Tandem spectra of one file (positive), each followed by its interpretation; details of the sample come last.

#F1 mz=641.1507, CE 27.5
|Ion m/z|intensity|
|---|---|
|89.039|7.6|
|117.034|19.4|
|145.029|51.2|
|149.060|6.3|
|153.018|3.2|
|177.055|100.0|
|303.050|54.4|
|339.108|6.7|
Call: Tentatively Quercetin-3-O-(6"-feruloyl)-.beta.-galactopyranoside, COc1cc(C=CC(=O)OCC2OC(Oc3c(-c4ccc(O)c(O)c4)oc4cc(O)cc(O)c4c3=O)C(O)C(O)C2O)ccc1O or a related isomer (C31H28O15, [M+H]+). Estimated probability 0.52.
Peak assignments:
  339.108 C16H19O8+
  303.050 C15H11O7+
  177.055 C10H9O3+
  149.060 C9H9O2+
  145.029 C9H5O2+
  117.034 C8H5O+
  89.039 C7H5+
Candidates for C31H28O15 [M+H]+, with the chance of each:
  Quercetin-3-O-(6"-feruloyl)-.beta.-galactopyranoside, COc1cc(C=CC(=O)OCC2OC(Oc3c(-c4ccc(O)c(O)c4)oc4cc(O)cc(O)c4c3=O)C(O)C(O)C2O)ccc1O, p=15%
  not listed, p=85%

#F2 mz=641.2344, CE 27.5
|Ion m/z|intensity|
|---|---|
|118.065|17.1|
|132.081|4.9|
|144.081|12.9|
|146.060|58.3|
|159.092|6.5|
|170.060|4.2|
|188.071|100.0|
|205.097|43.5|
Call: Small ions: 159.092 C10H11N2+, 144.081 C10H10N+, 118.065 C8H8N+. Tentative formulas, best first: C32H37N2O12+ (score 0.31, explains 95%).

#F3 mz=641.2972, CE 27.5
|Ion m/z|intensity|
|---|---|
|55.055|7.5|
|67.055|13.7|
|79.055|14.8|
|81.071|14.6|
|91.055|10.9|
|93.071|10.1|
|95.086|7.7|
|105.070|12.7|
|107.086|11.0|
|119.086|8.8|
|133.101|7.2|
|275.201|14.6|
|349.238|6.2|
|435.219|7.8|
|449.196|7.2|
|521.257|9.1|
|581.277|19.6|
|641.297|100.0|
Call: Mass differences fit C2H4O2 to 581.277. Small ions: 133.101 C10H13+, 119.086 C9H11+, 107.086 C8H11+, 105.070 C8H9+, 95.086 C7H11+, 93.071 C7H9+, 91.055 C7H7+. Commonly read as 91.055 (benzyl or tropylium), though other structures fit.

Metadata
Study organism: Toxicodendron succedaneum
Acquired on: Q Exactive
Project: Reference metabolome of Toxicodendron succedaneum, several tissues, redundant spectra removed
